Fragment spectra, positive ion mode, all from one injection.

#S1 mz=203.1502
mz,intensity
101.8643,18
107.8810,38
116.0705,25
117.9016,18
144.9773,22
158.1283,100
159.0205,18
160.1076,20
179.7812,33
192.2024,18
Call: Composition C8H19N4O2+; not identified further. This scan alone may not settle the call. Much of the strong signal is not assigned to this ion. Observed at 14.8 min. CE 15.

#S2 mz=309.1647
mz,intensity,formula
128.0703,100,C6H10NO2+
130.0858,88,C6H12NO2+
150.0925,30,
164.1087,20,
178.0964,30,
180.1017,41,C10H14NO2+
225.1212,46,
225.1285,43,
228.1228,22,C11H18NO4+ (loss of CH7NO3)
229.1512,64,
Call: [M+H]+ of C12H24N2O7; probably fructosyl-lysine, NC(CCCCNCC(=O)C(O)C(O)C(O)CO)C(=O)O or a near isomer. This scan alone may not settle the call. Observed at 14.9 min. CE 15.
Structure candidates for C12H24N2O7 [M+H]+, most likely first: fructosyl-lysine, NC(CCCCNCC(=O)C(O)C(O)C(O)CO)C(=O)O, p=0.38; NC(CCCCNC(C=O)C(O)C(O)C(O)CO)C(=O)O, p=0.03; 8,12-diamino-1,2,3,4,6-pentahydroxydodecane-5,7-dione, NCCCCC(N)C(=O)C(O)C(=O)C(O)C(O)C(O)CO, p=0.03; NC(CCCCNCC1(O)OCC(O)C(O)C1O)C(=O)O, p=0.03; NC(CCCCNC(=C(O)C(O)CCO)C(O)O)C(=O)O, p=0.03; other, p=0.50

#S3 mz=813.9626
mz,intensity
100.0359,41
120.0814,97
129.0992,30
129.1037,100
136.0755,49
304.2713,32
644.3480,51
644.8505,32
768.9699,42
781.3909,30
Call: Fragments with one fitting formula: 120.0814 C8H10N+. Commonly read as 120.0814 (phenylalanine immonium), though other structures fit. The spectrum may be mixed. Observed at 14.9 min. CE 15.

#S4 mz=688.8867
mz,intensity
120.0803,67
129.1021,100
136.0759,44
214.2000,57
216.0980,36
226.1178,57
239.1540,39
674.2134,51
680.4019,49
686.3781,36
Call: Fragments with one fitting formula: 136.0759 C8H10NO+, 120.0803 C8H10N+. Commonly read as 136.0759 (tyrosine immonium), 120.0803 (phenylalanine immonium), though other structures fit. The spectrum may be mixed. Observed at 14.9 min. CE 15.

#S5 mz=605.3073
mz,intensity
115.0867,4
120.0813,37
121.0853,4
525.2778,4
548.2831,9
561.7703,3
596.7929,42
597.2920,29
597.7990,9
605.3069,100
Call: Likely multiply charged ion. Another ion of the same compound would help confirm this. The spectrum may be mixed. Observed at 15.0 min. CE 15.

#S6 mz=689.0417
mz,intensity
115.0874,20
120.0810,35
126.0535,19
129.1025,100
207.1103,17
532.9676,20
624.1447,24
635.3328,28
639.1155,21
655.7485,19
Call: Fragments with one fitting formula: 129.1025 C6H13N2O+, 120.0810 C8H10N+, 115.0874 C5H11N2O+. Commonly read as 120.0810 (phenylalanine immonium), though other structures fit. The spectrum may be mixed. Observed at 15.0 min. CE 15.

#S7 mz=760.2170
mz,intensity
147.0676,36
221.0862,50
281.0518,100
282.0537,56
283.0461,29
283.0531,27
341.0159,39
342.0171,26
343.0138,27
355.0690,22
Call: Unassigned. The spectrum may be mixed. Observed at 15.1 min. CE 15.

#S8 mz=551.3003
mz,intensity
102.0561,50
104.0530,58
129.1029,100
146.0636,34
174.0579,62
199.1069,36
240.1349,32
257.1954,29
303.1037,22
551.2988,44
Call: Likely multiply charged ion. Another ion of the same compound would help confirm this. The spectrum may be mixed. Observed at 15.2 min. CE 15.

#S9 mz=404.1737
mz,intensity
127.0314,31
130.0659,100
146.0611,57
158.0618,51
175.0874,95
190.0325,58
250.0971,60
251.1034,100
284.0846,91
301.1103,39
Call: Fragments with one fitting formula: 130.0659 C9H8N+. Commonly read as 130.0659 (indole methylene), though other structures fit. Observed at 15.3 min. CE 15.

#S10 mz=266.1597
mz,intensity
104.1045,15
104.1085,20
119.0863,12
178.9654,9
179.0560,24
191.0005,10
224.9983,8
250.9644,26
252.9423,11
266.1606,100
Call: Precursor loses C6H10O5 to 104.1085. Fragments with one fitting formula: 119.0863 C9H11+. Observed at 15.3 min. CE 15.

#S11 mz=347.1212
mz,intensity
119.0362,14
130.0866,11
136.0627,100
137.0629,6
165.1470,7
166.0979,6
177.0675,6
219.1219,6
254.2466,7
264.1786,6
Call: Fragments with one fitting formula: 130.0866 C6H12NO2+. Observed at 15.3 min. CE 15.

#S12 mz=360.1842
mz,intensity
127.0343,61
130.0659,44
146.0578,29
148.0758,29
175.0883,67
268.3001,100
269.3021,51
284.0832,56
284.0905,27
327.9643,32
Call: Fragments with one fitting formula: 130.0659 C9H8N+. Commonly read as 130.0659 (indole methylene), though other structures fit. The spectrum may be mixed. Observed at 15.4 min. CE 15.

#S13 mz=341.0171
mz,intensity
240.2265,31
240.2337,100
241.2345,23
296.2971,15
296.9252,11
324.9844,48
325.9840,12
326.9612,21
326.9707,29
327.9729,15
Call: Not annotated. Observed at 15.4 min. CE 15.

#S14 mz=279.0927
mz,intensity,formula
128.0624,7,
171.0350,7,
173.0522,11,
201.0462,100,C12H10OP+ (loss of C6H6)
202.0495,11,
248.9894,23,
250.9709,5,
265.0194,15,
266.9982,5,
279.0947,24,precursor
Call: Tentatively Triphenylphosphine oxide, O=P(c1ccccc1)(c1ccccc1)c1ccccc1 or a related isomer (C18H15OP, [M+H]+). Likely class: Benzene and substituted derivatives. Observed at 15.4 min. CE 15.
Structure candidates for C18H15OP [M+H]+, most likely first: Triphenylphosphine oxide, O=P(c1ccccc1)(c1ccccc1)c1ccccc1, p=0.28; 5-phenyl-8,9-dihydrobenzo[b]phosphindole 5-oxide, O=P1(c2ccccc2)C2=C(CCC=C2)c2ccccc21, p=0.07; 2-diphenylphosphanylphenol, Oc1ccccc1P(c1ccccc1)c1ccccc1, p=0.05; other, p=0.60

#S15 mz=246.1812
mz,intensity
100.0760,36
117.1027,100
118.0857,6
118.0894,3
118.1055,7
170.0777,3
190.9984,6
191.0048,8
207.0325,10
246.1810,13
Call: Fragments with one fitting formula: 118.0857 C5H12NO2+, 117.1027 C5H13N2O+, 100.0760 C5H10NO+. Observed at 15.5 min. CE 15.

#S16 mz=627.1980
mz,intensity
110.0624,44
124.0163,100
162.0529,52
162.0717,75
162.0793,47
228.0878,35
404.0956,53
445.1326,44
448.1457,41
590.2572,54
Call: No confident match or formula. Observed at 15.6 min. CE 15.

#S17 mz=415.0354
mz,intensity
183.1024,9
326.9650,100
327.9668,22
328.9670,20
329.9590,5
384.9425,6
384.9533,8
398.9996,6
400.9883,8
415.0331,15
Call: Likely inorganic or metal-containing ion. This scan alone may not settle the call. Observed at 15.6 min. CE 15.

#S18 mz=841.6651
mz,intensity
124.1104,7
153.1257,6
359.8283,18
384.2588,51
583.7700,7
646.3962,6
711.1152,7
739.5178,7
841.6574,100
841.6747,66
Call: Tentative composition C51H94KO6+. Another ion of the same compound would help confirm this. Observed at 15.7 min. CE 15.

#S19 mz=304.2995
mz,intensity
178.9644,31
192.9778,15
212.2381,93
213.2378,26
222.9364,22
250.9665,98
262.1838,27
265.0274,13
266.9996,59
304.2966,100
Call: Precursor loses C3H9NO2 to 213.2378. Observed at 15.8 min. CE 15.

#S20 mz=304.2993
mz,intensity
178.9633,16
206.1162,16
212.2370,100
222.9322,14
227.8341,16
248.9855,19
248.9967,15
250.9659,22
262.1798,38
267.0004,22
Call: Tentatively Benzododecinium, CCCCCCCCCCCC[N+](C)(C)Cc1ccccc1 or a related isomer (C21H38N, [M]+). Much of the strong signal is not assigned to this ion. Observed at 16.3 min. CE 15.

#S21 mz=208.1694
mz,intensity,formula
151.0999,7,
162.0720,15,
162.0918,15,
163.0991,9,
176.1075,23,
177.1137,7,
178.1219,54,C11H16NO+ (loss of C2H6)
192.1386,100,C12H18NO+ (loss of CH4)
193.1461,55,C12H19NO+•
208.1695,87,precursor
Call: Tentative composition C13H22NO+. Observed at 16.4 min. CE 15.
Structure candidates for C13H21NO [M+H]+, most likely first: CC(C)(C)c1ccc(O)c(C(C)(C)C)n1 (in silico), p=0.13; other, p=0.87

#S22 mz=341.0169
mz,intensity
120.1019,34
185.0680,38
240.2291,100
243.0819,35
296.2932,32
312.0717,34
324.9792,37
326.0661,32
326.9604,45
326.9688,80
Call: Fragments with one fitting formula: 120.1019 C5H14NO2+. Observed at 16.5 min. CE 15.

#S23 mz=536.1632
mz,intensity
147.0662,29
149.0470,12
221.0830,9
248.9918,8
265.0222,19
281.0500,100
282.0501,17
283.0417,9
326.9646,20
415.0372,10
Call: Likely siloxane background ion. Observed at 16.5 min. CE 15.

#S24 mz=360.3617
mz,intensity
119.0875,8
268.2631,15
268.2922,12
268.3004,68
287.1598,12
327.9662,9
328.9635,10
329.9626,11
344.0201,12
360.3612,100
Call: Tentatively Cetalkonium, CCCCCCCCCCCCCCCC[N+](C)(C)Cc1ccccc1 or a related isomer (C25H46N, [M]+). Observed at 16.7 min. CE 15.

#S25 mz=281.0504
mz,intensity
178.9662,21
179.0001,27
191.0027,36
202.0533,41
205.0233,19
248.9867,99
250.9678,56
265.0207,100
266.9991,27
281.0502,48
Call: Not annotated. Observed at 16.7 min. CE 15.

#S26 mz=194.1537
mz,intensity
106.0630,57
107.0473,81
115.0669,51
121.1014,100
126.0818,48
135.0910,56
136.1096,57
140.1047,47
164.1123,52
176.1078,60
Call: Tentative composition C12H20NO+. Much of the strong signal is not assigned to this ion. Observed at 16.8 min. CE 15.

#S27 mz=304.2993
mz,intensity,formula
188.1075,7,
212.2372,100,C14H30N+ (loss of C7H8)
213.2441,11,
214.1239,7,
250.9618,7,
250.9694,25,
262.1832,11,
266.9979,17,
272.1619,6,
304.3010,81,precursor
Call: Tentatively Benzododecinium, CCCCCCCCCCCC[N+](C)(C)Cc1ccccc1 or a related isomer (C21H38N, [M]+). Observed at 16.8 min. CE 15.
Structure candidates for C21H38N [M]+, most likely first: Benzododecinium, CCCCCCCCCCCC[N+](C)(C)Cc1ccccc1, p=0.56; other, p=0.44

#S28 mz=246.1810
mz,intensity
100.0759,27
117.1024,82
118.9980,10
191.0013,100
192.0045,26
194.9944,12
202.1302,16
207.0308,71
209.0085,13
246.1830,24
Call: Fragments with one fitting formula: 117.1024 C5H13N2O+, 100.0759 C5H10NO+. Observed at 16.9 min. CE 15.

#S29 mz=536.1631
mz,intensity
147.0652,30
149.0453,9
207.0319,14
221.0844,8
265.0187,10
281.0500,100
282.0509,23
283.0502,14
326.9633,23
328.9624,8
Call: Likely siloxane background ion. Observed at 17.1 min. CE 15.

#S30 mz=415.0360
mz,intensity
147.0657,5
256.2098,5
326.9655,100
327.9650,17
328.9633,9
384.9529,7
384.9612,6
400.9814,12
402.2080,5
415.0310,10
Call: Formula candidates: C21H13ClFO6+, score 0.08. Observed at 17.2 min. CE 15.

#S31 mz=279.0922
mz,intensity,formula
171.0356,6,
173.0499,11,
183.0352,10,
201.0465,100,C12H10OP+ (loss of C6H6)
202.0494,12,
207.0309,4,
248.9877,15,
265.0174,5,
266.9996,5,
279.0934,30,precursor
Call: [M+H]+ of C18H15OP; best candidate, uncertain: Triphenylphosphine oxide, O=P(c1ccccc1)(c1ccccc1)c1ccccc1. This scan alone may not settle the call. Observed at 17.3 min. CE 15.
Structure candidates for C18H15OP [M+H]+, most likely first: Triphenylphosphine oxide, O=P(c1ccccc1)(c1ccccc1)c1ccccc1, p=0.54; other, p=0.46

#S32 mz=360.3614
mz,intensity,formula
135.0954,8,
176.0182,6,
181.1359,8,
268.2925,23,
268.2993,100,C18H38N+ (loss of C7H8)
269.3049,8,
329.9997,8,
342.0131,9,
343.0172,9,
360.3602,94,precursor
Call: Tentatively Cetalkonium, CCCCCCCCCCCCCCCC[N+](C)(C)Cc1ccccc1 or a related isomer (C25H46N, [M]+). Observed at 17.3 min. CE 15.
Structure candidates for C25H46N [M]+, most likely first: Cetalkonium, CCCCCCCCCCCCCCCC[N+](C)(C)Cc1ccccc1, p=0.56; other, p=0.44

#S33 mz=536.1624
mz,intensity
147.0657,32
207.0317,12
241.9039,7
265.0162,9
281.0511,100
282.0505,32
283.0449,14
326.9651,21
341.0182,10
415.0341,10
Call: Likely siloxane background ion. Observed at 17.7 min. CE 15.

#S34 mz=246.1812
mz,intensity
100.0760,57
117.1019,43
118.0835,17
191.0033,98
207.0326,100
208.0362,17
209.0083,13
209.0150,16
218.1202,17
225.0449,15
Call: Fragments with one fitting formula: 117.1019 C5H13N2O+, 100.0760 C5H10NO+. Observed at 17.8 min. CE 15.

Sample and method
Mass spectrometer: Waters SYNAPT G2-S
